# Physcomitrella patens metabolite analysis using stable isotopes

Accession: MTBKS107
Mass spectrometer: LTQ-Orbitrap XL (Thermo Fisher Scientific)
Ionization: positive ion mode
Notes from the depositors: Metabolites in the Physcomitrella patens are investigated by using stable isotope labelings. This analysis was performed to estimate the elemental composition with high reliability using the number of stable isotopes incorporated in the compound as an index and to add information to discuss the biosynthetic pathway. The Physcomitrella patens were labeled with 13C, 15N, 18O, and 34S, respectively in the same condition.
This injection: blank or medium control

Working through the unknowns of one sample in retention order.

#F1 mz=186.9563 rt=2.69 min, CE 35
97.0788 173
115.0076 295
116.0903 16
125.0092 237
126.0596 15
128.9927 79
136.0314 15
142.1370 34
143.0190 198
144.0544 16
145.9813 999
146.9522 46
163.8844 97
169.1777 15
Reads as inorganic or metal-containing ion. A better scan would help confirm this.

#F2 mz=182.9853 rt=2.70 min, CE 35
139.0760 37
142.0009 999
Reads as inorganic or metal-containing ion. A better scan would help confirm this.

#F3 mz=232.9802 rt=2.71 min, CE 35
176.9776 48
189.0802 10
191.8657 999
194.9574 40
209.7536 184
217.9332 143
Reads as inorganic or metal-containing ion.
